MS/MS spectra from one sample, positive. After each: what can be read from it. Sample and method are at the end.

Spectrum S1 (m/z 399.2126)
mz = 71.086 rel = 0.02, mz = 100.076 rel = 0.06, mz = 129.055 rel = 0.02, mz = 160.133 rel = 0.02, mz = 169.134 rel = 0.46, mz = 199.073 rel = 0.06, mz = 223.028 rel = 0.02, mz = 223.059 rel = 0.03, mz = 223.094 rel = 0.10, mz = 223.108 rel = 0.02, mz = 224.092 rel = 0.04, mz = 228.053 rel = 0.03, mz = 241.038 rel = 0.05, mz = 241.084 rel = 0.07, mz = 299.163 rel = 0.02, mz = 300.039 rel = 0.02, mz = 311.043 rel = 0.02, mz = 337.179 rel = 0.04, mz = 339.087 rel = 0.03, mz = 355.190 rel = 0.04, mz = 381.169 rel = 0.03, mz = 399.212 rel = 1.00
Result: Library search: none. Formula: undetermined. Small ions: 169.134 C9H17N2O+, 100.076 C5H10NO+. CE 20.

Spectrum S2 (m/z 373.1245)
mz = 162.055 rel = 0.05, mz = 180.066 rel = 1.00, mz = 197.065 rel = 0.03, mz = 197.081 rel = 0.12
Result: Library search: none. Ranked ion formulas (unconfirmed): C15H21N2O9+, score 0.86. If right, neutral C15H20N2O9, [M+H]+. Under C15H21N2O9+: peaks explained: 197.081 C10H13O4+, 180.066 C9H10NO3+, 162.055 C9H8NO2+. CE 20.

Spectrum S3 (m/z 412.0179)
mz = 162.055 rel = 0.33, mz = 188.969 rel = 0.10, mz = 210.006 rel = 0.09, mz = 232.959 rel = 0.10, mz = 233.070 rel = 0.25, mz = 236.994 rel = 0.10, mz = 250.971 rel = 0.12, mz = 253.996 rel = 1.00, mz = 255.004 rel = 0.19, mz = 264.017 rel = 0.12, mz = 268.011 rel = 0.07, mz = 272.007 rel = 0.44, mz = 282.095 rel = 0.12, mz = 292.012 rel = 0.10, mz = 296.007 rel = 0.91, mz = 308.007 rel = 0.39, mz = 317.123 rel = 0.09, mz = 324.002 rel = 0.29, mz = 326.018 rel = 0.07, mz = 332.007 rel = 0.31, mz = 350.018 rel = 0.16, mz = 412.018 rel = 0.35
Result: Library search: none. Ranked ion formulas (unconfirmed): C14H11N3O10P+, score 0.39. CE 20.

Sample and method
Species named by the depositors: Homo sapiens
Project: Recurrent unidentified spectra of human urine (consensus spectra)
